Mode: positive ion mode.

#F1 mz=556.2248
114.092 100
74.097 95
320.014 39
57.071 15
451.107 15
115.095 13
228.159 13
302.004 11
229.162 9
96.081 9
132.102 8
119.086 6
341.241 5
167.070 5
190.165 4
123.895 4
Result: Small ions: 132.102 C6H14NO2+, 119.086 C9H11+, 114.092 C6H12NO+, 96.081 C6H10N+, 74.097 C4H12N+. No confident formula. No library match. Retention time: 340 s.

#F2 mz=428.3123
114.092 100 C6H12NO+
74.097 67 C4H12N+
146.118 25 C7H16NO2+
355.221 21
96.081 8 C6H10N+
57.071 7 C4H9+
210.112 6
114.055 6 C5H8NO2+
129.091 5 C7H13O2+
217.805 5
228.123 4
69.071 3
132.102 3
182.117 3
243.171 3
228.160 2
112.076 2
83.086 2
97.065 2
245.187 2
225.160 2
208.134 2
226.145 1
126.055 1
303.321 1
227.177 1
86.061 1
Result: Ion formula probably C22H42N3O5+. Estimated probability 0.55. Retention time: 343 s.

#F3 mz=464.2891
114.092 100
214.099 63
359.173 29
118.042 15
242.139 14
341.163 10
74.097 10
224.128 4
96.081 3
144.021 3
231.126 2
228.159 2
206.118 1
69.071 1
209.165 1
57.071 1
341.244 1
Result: Small ions: 114.092 C6H12NO+, 74.097 C4H12N+. No confident formula. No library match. Retention time: 344 s.

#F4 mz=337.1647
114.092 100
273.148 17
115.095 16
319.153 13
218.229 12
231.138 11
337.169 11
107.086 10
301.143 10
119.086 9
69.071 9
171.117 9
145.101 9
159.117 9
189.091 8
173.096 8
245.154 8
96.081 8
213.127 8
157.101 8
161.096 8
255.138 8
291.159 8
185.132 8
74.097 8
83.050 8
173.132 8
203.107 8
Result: C18H25O6+; most likely C18H24O6 as [M+H]+. No structure assigned. Much of the strong signal is not assigned to this ion. Retention time: 343 s.

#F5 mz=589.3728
114.092 100 C6H12NO+
228.159 34 C12H22NO3+
341.243 19
227.175 8 C12H23N2O2+
209.165 7 C12H21N2O+
454.327 7
245.186 7 C12H25N2O3+
96.081 7 C6H10N+
358.270 6
589.373 6 C29H54ClN4O6+ (precursor)
340.259 6
132.102 4
322.249 4
113.108 3
453.343 3
553.396 3
69.071 3
571.362 2
231.125 2
458.276 2
115.076 2
344.209 2
226.191 1
345.195 1
471.351 1
220.036 1
79.055 1
210.149 1
Result: Ion formula probably C29H54ClN4O6+. Estimated probability 0.55. Retention time: 345 s.
Structure candidates for C29H53ClN4O6 [M+H]+, most likely first: O=C(O)CCCCCNC(=O)CCCCCNC(=O)CCCCCNC(=O)CCCCCNC(=O)CCCCCl (in silico) 15%; none of these 85%

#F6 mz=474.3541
242.175 100 C13H24NO3+
114.092 97 C6H12NO+
74.097 19 C4H12N+
401.265 17
146.118 16 C7H16NO2+
369.238 14
129.091 10 C7H13O2+
259.202 7 C13H27N2O3+
69.071 7 C5H9+
241.191 5
111.044 4 C6H7O2+
96.081 4
223.145 3
228.160 3
97.065 3
57.071 2
115.076 2
143.070 2
227.176 2
230.117 1
256.154 1
224.128 1
Result: C24H48N3O6+; most likely C24H44N2O6 as [M+NH4]+. No structure assigned. Estimated probability 0.70. Retention time: 344 s.

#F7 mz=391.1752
114.092 100
391.179 46 C21H27O7+ (precursor)
327.159 31
74.097 26
373.167 23 C21H25O6+ loss of H2O
299.164 22 C19H23O3+ loss of C2H4O4
285.149 21 C18H21O3+
281.153 21
157.101 21 C12H13+
107.086 21 C8H11+
355.155 20 C21H23O5+ loss of 2 H2O
267.137 20
345.171 20 C20H25O5+ loss of CH2O2
145.101 19 C11H13+
309.148 19
173.096 19 C12H13O+
119.086 18 C9H11+
171.117 18 C13H15+
159.117 17 C12H15+
109.065 17 C7H9O+
229.122 17
197.133 16 C15H17+
133.102 16 C10H13+
225.127 16 C16H17O+
96.081 15
211.112 15 C15H15O+
95.050 15 C6H7O+
135.081 14 C9H11O+
Result: C21H27O7+; most likely C21H26O7 as [M+H]+. No structure assigned. Estimated probability 0.86. Retention time: 340 s.

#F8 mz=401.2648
114.092 100 C6H12NO+
242.175 80 C13H24NO3+
146.118 17 C7H16NO2+
129.091 10 C7H13O2+
69.071 10 C5H9+
259.202 7 C13H27N2O3+
111.044 6 C6H7O2+
369.238 4
96.081 4 C6H10N+
241.191 4
97.065 4
115.076 3
223.144 2
401.269 2 C20H37N2O6+ (precursor)
228.159 1
143.070 1
83.050 1
129.055 1
74.097 1
Result: [M+H]+ of C20H36N2O6; a weak lead is COC(=O)CCCCCNC(=O)CCCCC(=O)NCCCCCC(=O)OC or something close to it. Estimated probability 0.52. Retention time: 344 s.

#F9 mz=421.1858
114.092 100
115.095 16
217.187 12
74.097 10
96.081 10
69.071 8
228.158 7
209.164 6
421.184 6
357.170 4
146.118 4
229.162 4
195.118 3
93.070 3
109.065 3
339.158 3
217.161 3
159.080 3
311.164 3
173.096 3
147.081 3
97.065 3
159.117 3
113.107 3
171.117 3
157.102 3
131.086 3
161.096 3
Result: Ion formula probably C22H29O8+. A better scan would help confirm this. Much of the strong signal is not assigned to this ion. Retention time: 345 s.

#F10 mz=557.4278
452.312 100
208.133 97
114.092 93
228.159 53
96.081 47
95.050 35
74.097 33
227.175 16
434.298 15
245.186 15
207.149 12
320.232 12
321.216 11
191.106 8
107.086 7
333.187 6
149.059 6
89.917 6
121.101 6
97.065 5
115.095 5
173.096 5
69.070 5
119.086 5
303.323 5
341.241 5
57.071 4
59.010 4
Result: Small ions: 121.101 C9H13+, 114.092 C6H12NO+, 107.086 C8H11+, 97.065 C6H9O+, 96.081 C6H10N+, 95.050 C6H7O+, 74.097 C4H12N+. No confident formula. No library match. Retention time: 342 s.

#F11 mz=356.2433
74.097 100 C4H12N+
114.092 86 C6H12NO+
115.095 34
146.118 20 C7H16NO2+
147.121 12
96.081 10 C6H10N+
114.055 8 C5H8NO2+
57.071 8 C4H9+
69.071 8 C5H9+
211.116 6
129.091 5 C7H13O2+
97.085 5
97.065 3
115.059 3
210.113 3
183.122 3
130.095 3
86.061 3
182.118 3
70.074 2
219.078 2
229.126 2
126.055 2
83.086 2
98.068 2
229.162 1
228.159 1
243.179 1
Result: Ion formula probably C19H34NO5+. Estimated probability 0.80. Retention time: 342 s.

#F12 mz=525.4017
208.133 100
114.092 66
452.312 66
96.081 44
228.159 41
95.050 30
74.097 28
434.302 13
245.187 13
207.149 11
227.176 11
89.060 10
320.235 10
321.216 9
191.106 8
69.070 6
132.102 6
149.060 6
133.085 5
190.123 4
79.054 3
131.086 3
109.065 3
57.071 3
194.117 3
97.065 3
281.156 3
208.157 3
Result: Small ions: 114.092 C6H12NO+, 96.081 C6H10N+, 95.050 C6H7O+, 89.060 C4H9O2+, 74.097 C4H12N+, 69.070 C5H9+. No confident formula. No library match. Retention time: 341 s.

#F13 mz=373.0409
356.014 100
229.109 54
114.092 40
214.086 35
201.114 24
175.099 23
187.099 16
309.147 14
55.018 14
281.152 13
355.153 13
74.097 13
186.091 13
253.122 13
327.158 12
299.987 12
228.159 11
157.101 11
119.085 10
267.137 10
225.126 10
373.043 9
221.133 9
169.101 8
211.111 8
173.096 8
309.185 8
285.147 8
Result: Small ions: 119.085 C9H11+, 114.092 C6H12NO+, 74.097 C4H12N+, 55.018 C3H3O+. No confident formula. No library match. Retention time: 340 s.

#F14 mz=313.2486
281.222 100
208.133 88
67.055 79 C5H7+
170.154 74 C10H20NO+
95.050 68 C6H7O+
96.081 65 C6H10N+
74.097 47 C4H12N+
114.092 45 C6H12NO+
207.149 17
213.160 16 C11H21N2O2+
263.212 16 C16H27N2O+ loss of CH6O2
57.071 14 C4H9+
187.180 13 C10H23N2O+
127.076 12 C7H11O2+
113.108 10 C6H13N2+
191.107 9
190.123 8
149.060 8 C9H9O2+
169.170 5 C10H21N2+
225.160 5 C12H21N2O2+ loss of C5H12O
180.138 4
69.070 3
100.076 3
112.076 3
218.777 2
79.055 2
71.086 2
85.065 2
Result: C17H33N2O3+; most likely C17H32N2O3 as [M+H]+. No structure assigned. Estimated probability 0.85. Retention time: 340 s.

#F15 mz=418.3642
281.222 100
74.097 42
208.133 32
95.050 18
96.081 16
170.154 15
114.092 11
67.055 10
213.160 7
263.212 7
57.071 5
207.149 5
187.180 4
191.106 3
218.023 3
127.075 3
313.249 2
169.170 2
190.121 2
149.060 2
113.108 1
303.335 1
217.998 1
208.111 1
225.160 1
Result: Small ions: 170.154 C10H20NO+, 114.092 C6H12NO+, 96.081 C6H10N+, 95.050 C6H7O+, 74.097 C4H12N+, 67.055 C5H7+. No confident formula. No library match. Retention time: 340 s.

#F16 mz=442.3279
114.092 100 C6H12NO+
74.097 91 C4H12N+
184.170 57 C11H22NO+
297.253 41
228.160 20 C12H22NO3+
218.982 11
57.071 10 C4H9+
201.196 9 C11H25N2O+
96.081 8 C6H10N+
424.317 8
341.244 8 C18H33N2O4+
71.086 7 C5H11+
314.280 6
227.175 5
88.113 4 C5H14N+
69.071 3
115.095 3
209.165 3
352.241 3
407.170 2
149.097 2
147.116 2
143.084 2
92.962 2
Result: C23H44N3O5+; most likely C23H43N3O5 as [M+H]+. No structure assigned. A better scan would help confirm this. Estimated probability 0.90. Retention time: 344 s.

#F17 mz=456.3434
114.092 100 C6H12NO+
128.107 31 C7H14NO+
74.097 20 C4H12N+
228.160 13 C12H22NO3+
96.081 12 C6H10N+
100.076 9 C5H10NO+
242.175 9 C13H24NO3+
355.261 8 C19H35N2O4+
354.235 7
195.149 5 C11H19N2O+
241.155 5 C12H21N2O3+
132.102 5 C6H14NO2+
154.086 5 C8H12NO2+
245.186 5 C12H25N2O3+
227.175 4
355.221 4
372.290 4
69.071 3
57.071 3
113.108 3
223.145 3
259.202 3
241.190 2
223.181 2
354.278 2
222.159 2
194.118 2
197.165 2
Result: C24H46N3O5+; most likely C24H45N3O5 as [M+H]+. No structure assigned. Estimated probability 0.71. Retention time: 341 s.

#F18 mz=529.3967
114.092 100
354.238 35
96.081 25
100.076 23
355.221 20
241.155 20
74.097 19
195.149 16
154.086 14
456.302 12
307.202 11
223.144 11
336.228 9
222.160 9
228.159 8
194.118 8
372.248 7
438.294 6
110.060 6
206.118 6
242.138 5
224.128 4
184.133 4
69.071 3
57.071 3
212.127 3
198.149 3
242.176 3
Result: Small ions: 154.086 C8H12NO2+, 114.092 C6H12NO+, 110.060 C6H8NO+, 100.076 C5H10NO+, 96.081 C6H10N+, 74.097 C4H12N+. No confident formula. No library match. Retention time: 343 s.

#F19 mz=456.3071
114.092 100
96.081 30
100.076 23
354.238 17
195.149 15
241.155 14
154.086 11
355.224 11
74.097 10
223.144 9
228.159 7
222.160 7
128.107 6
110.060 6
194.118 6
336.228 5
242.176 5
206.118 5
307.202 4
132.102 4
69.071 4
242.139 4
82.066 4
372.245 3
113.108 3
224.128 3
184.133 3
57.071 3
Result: Small ions: 128.107 C7H14NO+, 114.092 C6H12NO+, 110.060 C6H8NO+, 100.076 C5H10NO+, 96.081 C6H10N+, 74.097 C4H12N+. No confident formula. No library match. Retention time: 342 s.

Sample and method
Source given for the study: environmental samples
Mass spectrometer: Q Exactive
Preparation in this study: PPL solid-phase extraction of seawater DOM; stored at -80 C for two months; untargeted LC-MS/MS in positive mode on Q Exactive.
Method: LC-MS/MS positive mode, Q Exactive
Setting: shipboard incubation experiment
Material: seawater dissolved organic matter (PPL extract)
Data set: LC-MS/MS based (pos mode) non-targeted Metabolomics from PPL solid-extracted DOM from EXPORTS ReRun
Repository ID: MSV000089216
